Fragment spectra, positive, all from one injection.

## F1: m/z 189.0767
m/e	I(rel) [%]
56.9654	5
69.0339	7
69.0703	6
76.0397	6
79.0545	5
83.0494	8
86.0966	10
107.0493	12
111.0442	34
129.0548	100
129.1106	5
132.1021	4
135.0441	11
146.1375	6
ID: Likely formula C8H12O5 ([M+H]+, ion C8H13O5+). Estimated probability 0.79. RT 0.8 min.
Assigned peaks: m/z 69.0339 C4H5O+ (C4H8O4 lost); m/z 69.0703 C5H9+ (C3H4O5 lost); m/z 79.0545 C6H7+ (C2H6O5 lost); m/z 83.0494 C5H7O+ (C3H6O4 lost); m/z 107.0493 C7H7O+ (CH6O4 lost); m/z 111.0442 C6H7O2+ (C2H6O3 lost); m/z 129.0548 C6H9O3+ (C2H4O2 lost); m/z 135.0441 C8H7O2+ (3 H2O lost)

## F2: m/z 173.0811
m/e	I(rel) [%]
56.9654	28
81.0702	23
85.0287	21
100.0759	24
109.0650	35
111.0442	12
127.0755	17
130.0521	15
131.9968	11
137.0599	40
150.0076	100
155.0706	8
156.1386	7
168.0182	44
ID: The ion is C8H13O4+. Much of the strong signal is not assigned to this ion. RT 0.8 min.

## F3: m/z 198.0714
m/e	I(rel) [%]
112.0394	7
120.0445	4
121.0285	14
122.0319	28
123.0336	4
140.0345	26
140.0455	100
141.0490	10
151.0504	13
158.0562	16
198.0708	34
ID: Likely formula C7H8N4O3 ([M+H]+, ion C7H9N4O3+). What was isolated is the M+1 isotope of that ion. Estimated probability 0.83. RT 0.8 min.

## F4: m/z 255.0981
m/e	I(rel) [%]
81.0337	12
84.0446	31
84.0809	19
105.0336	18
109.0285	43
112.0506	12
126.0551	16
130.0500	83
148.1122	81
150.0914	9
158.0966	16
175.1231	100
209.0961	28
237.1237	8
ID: The ion is C11H15N2O5+. Likely class: Carboxylic acids and derivatives. This scan alone may not settle the call. Estimated probability 0.92. RT 0.8 min.
Assigned peaks: m/z 81.0337 C5H5O+ (C6H10N2O4 lost); m/z 84.0446 C4H6NO+ (C7H9NO4 lost); m/z 84.0809 C5H10N+ (C6H5NO5 lost); m/z 105.0336 C7H5O+ (C4H10N2O4 lost); m/z 109.0285 C6H5O2+ (C5H10N2O3 lost); m/z 126.0551 C6H8NO2+ (C5H7NO3 lost); m/z 130.0500 C5H8NO3+ (C6H7NO2 lost); m/z 148.1122 C10H14N+ (CHNO5 lost); m/z 150.0914 C9H12NO+ (C2H3NO4 lost)

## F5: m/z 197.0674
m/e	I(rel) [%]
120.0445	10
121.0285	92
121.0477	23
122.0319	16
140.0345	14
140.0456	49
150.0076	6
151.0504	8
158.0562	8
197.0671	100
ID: Likely formula C7H8N4O3 ([M+H]+, ion C7H9N4O3+). RT 0.8 min.

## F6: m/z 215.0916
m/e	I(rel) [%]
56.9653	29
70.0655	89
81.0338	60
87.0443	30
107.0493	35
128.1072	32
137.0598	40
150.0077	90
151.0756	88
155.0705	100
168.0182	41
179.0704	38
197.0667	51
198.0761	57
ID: Precursor loses 2 H2O to 179.0704, C2H4O2 to 155.0705, CH2O2 + H2O to 151.0756. Low-mass fragments fit 87.0443 C4H7O2+, 81.0338 C5H5O+, 70.0655 C4H8N+. Commonly read as 70.0655 (proline immonium), though other structures fit. Candidate ion formulas, none certain: C4H16N4O4P+ (50% of fragment height). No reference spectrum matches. RT 0.8 min.

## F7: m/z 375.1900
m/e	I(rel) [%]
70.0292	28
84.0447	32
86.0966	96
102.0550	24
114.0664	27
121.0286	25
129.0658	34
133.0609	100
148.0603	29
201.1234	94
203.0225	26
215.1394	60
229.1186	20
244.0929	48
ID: Low-mass fragments fit 129.0658 C5H9N2O2+, 102.0550 C4H8NO2+, 86.0966 C5H12N+, 84.0447 C4H6NO+, 70.0292 C3H4NO+. Commonly read as 86.0966 (leucine or isoleucine immonium), 84.0447 (glutamate or glutamine fragment), though other structures fit. No confident formula. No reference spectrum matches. RT 0.8 min.

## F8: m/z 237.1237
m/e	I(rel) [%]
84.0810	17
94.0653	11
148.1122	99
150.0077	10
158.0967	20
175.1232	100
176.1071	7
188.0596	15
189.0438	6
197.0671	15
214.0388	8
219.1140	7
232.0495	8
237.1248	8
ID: The ion is C12H17N2O3+. Estimated probability 1.00. RT 0.8 min.
Assigned peaks: m/z 84.0810 C5H10N+ (C7H7NO3 lost); m/z 94.0653 C6H8N+ (C6H9NO3 lost); m/z 148.1122 C10H14N+ (C2H3NO3 lost); m/z 158.0967 C11H12N+ (CH5NO3 lost); m/z 175.1232 C11H15N2+ (CH2O3 lost); m/z 176.1071 C11H14NO+ (CH3NO2 lost); m/z 219.1140 C12H15N2O2+ (H2O lost); m/z 237.1248 C12H17N2O3+ precursor
Ranked candidates for C12H18N2O4 [M+H-H2O]+: pyrraline, NC(CCCCn1c(C=O)ccc1CO)C(=O)O, p=25%; not listed, p=75%

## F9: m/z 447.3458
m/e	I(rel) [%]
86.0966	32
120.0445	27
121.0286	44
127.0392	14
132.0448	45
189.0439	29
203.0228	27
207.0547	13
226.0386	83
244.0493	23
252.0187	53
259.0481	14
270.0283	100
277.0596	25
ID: Low-mass fragments fit 127.0392 C6H7O3+, 86.0966 C5H12N+. Commonly read as 86.0966 (leucine or isoleucine immonium), though other structures fit. No confident formula. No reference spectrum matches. RT 0.8 min.

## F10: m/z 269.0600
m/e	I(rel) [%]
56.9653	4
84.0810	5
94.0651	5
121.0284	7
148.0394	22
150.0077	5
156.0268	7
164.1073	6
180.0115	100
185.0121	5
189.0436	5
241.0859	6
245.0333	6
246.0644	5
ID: Ion formula probably C11H13N2O4S+. This scan alone may not settle the call. Estimated probability 0.54. RT 0.9 min.
Assigned peaks: m/z 84.0810 C5H10N+ (C6H3NO4S lost); m/z 94.0651 C6H8N+ (C5H5NO4S lost); m/z 121.0284 C7H5O2+ (C4H8N2O2S lost); m/z 148.0394 C8H6NO2+ (C3H7NO2S lost); m/z 180.0115 C8H6NO2S+ (C3H7NO2 lost)

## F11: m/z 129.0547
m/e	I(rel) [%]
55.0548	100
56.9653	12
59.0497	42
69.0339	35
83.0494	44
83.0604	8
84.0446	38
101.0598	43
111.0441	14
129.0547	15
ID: Likely formula C6H8O3 ([M+H]+, ion C6H9O3+). Estimated probability 0.78. RT 0.9 min.
Assigned peaks: m/z 55.0548 C4H7+ (C2H2O3 lost); m/z 59.0497 C3H7O+ (C3H2O2 lost); m/z 69.0339 C4H5O+ (C2H4O2 lost); m/z 83.0494 C5H7O+ (CH2O2 lost); m/z 101.0598 C5H9O2+ (CO lost); m/z 111.0441 C6H7O2+ (H2O lost); m/z 129.0547 C6H9O3+ precursor
Ranked candidates for C6H8O3 [M+H]+: Oxepane-2,7-dione, O=C1CCCCC(=O)O1, p=14%; not listed, p=86%

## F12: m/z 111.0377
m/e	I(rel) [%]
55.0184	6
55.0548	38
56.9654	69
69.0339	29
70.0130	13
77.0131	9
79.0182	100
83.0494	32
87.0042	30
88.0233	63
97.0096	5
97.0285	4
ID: No confident formula. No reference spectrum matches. RT 0.9 min.

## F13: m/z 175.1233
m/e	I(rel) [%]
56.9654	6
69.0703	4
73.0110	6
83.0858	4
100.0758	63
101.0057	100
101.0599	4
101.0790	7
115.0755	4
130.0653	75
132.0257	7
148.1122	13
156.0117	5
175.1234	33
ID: The ion is C11H15N2+. This scan alone may not settle the call. Much of the strong signal is not assigned to this ion. RT 0.9 min.

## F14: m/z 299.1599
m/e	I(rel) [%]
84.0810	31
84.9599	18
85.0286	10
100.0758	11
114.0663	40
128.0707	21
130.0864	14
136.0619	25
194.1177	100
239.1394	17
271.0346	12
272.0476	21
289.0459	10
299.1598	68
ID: Likely formula C14H22N2O5 ([M+H]+, ion C14H23N2O5+). This scan alone may not settle the call. Estimated probability 0.71. RT 0.9 min.
Assigned peaks: m/z 84.0810 C5H10N+; m/z 85.0286 C4H5O2+; m/z 100.0758 C5H10NO+ (C9H13NO4 lost); m/z 128.0707 C6H10NO2+ (C8H13NO3 lost); m/z 130.0864 C6H12NO2+ (C8H11NO3 lost); m/z 194.1177 C11H16NO2+ (C3H7NO3 lost); m/z 239.1394 C12H19N2O3+ (C2H4O2 lost); m/z 299.1598 C14H23N2O5+ precursor

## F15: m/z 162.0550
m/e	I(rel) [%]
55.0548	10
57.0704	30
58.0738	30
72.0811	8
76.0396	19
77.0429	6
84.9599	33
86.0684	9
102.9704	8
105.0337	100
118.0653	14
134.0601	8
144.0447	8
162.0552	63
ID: The ion is C9H8NO2+. RT 0.9 min.

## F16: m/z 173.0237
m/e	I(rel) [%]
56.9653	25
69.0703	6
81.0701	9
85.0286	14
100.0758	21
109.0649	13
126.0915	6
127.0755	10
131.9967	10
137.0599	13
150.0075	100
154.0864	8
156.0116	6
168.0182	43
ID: Ion formula probably C10H5O3+. May be an in-source fragment. Much of the strong signal is not assigned to this ion. RT 0.9 min.

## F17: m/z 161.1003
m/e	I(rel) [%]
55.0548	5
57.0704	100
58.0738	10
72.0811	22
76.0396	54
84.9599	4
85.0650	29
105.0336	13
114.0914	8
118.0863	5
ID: Likely formula C7H13NO3 ([M+H]+, ion C7H14NO3+). What was isolated is the M+1 isotope of that ion. Estimated probability 0.92. RT 0.9 min.

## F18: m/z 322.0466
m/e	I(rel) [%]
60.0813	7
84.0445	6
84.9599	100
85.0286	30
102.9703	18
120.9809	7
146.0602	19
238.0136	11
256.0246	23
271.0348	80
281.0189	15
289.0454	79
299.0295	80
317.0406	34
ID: Low-mass fragments fit 85.0286 C4H5O2+, 84.0445 C4H6NO+, 60.0813 C3H10N+. Commonly read as 85.0286 (the acylcarnitine marker), though other structures fit. No confident formula. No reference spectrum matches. RT 0.9 min.

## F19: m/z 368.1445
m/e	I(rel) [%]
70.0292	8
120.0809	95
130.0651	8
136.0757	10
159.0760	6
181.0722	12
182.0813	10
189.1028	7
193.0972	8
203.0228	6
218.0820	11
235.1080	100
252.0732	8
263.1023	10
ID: [M+H]+ of C16H21N3O7; a weak lead is Asp-Phe-Ser, NC(CC(=O)O)C(=O)NC(Cc1ccccc1)C(=O)NC(CO)C(=O)O or something close to it. Estimated probability 0.52. RT 0.9 min.
Assigned peaks: m/z 70.0292 C3H4NO+; m/z 120.0809 C8H10N+; m/z 130.0651 C9H8N+; m/z 136.0757 C8H10NO+; m/z 159.0760 C6H11N2O3+; m/z 182.0813 C9H12NO3+ (C7H10N2O4 lost); m/z 189.1028 C11H13N2O+ (C5H9NO6 lost); m/z 193.0972 C10H13N2O2+ (C6H9NO5 lost); m/z 218.0820 C12H12NO3+ (C4H10N2O4 lost); m/z 235.1080 C12H15N2O3+ (C4H7NO4 lost); m/z 263.1023 C13H15N2O4+ (C3H7NO3 lost)
Ranked candidates for C16H21N3O7 [M+H]+: Asp-Phe-Ser, NC(CC(=O)O)C(=O)NC(Cc1ccccc1)C(=O)NC(CO)C(=O)O, p=41%; Phe-Asp-Ser, NC(Cc1ccccc1)C(=O)NC(CC(=O)O)C(=O)NC(CO)C(=O)O, p=5%; not listed, p=54%

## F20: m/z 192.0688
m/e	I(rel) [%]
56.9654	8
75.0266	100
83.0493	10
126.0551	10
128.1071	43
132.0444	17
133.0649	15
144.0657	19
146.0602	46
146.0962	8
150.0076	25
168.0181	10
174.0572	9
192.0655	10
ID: [M+H]+ of C7H13NO3S, probably N-acetyl-dl-methionine, CSCCC(NC(C)=O)C(=O)O. This scan alone may not settle the call. Estimated probability 0.72. RT 0.9 min.
Assigned peaks: m/z 75.0266 C3H7S+ (C4H7NO3 lost); m/z 83.0493 C5H7O+ (C2H7NO2S lost); m/z 126.0551 C6H8NO2+ (CH6OS lost); m/z 128.1071 C7H14NO+ (O2S lost); m/z 144.0657 C6H10NO3+ (CH4S lost)
Ranked candidates for C7H13NO3S [M+H]+: N-acetyl-dl-methionine, CSCCC(NC(C)=O)C(=O)O, p=72%; not listed, p=28%

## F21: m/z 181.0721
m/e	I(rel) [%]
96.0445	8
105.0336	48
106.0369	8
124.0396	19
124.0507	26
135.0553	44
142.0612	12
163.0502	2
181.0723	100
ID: The ion is C7H9N4O2+. RT 0.9 min.

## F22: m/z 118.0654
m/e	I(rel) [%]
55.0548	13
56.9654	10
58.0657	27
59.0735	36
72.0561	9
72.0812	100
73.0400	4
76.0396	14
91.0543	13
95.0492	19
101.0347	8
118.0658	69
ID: Ion formula probably C8H8N+. RT 0.9 min.

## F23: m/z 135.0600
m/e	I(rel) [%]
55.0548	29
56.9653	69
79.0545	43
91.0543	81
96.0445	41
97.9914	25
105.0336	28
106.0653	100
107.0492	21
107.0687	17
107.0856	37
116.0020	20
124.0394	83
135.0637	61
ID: Low-mass fragments fit 55.0548 C4H7+. No confident formula. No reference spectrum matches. RT 0.9 min.

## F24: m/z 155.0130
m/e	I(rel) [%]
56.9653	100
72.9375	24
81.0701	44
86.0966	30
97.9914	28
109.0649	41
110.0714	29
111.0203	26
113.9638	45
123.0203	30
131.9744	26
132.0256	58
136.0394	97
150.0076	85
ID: No confident formula. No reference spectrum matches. RT 0.9 min.

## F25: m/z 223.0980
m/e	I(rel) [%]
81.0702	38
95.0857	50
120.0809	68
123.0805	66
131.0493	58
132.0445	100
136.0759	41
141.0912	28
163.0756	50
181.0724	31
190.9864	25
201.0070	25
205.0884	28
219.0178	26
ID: Precursor loses H2O to 205.0884. Low-mass fragments fit 120.0809 C8H10N+, 95.0857 C7H11+, 81.0702 C6H9+. Commonly read as 120.0809 (phenylalanine immonium), though other structures fit. No confident formula. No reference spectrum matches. RT 0.9 min.

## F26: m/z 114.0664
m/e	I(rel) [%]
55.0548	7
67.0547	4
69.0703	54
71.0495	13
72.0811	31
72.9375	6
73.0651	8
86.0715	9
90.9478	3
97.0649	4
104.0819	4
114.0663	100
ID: Ion formula probably C4H8N3O+. The call may need more than this one scan. RT 0.9 min.

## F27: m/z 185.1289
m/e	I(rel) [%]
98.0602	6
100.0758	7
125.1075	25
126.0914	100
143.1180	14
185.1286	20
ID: Likely formula C9H16N2O2 ([M+H]+, ion C9H17N2O2+). Estimated probability 0.88. RT 1.0 min.
Assigned peaks: m/z 98.0602 C5H8NO+ (C4H9NO lost); m/z 100.0758 C5H10NO+ (C4H7NO lost); m/z 125.1075 C7H13N2+ (C2H4O2 lost); m/z 126.0914 C7H12NO+ (C2H5NO lost); m/z 143.1180 C7H15N2O+ (C2H2O lost); m/z 185.1286 C9H17N2O2+ precursor
Ranked candidates for C9H16N2O2 [M+H]+: N-[3-(2-oxopyrrolidin-1-yl)propyl]acetamide, CC(=O)NCCCN1CCCC1=O, p=26%; not listed, p=74%

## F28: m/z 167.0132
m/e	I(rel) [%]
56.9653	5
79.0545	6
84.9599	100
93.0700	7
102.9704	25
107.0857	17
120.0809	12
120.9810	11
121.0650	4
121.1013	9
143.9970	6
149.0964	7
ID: Likely calcium adduct ion: CaC5H7N2O2+. Estimated probability 0.54. RT 1.0 min.

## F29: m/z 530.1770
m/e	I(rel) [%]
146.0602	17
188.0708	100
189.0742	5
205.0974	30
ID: Candidate ion formulas, none certain: C25H28N3O10+ (96% of fragment height). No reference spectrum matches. RT 1.0 min.

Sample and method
Organism or sample type: Homo sapiens
Instrument: Q Exactive
Study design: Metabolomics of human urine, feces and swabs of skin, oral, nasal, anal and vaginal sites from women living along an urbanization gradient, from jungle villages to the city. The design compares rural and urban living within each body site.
Material: urine
Method: C18 positive ESI, Q Exactive
Clinical group: healthy
Extract: methanol
Project: Amerindians UrbanizationGradient
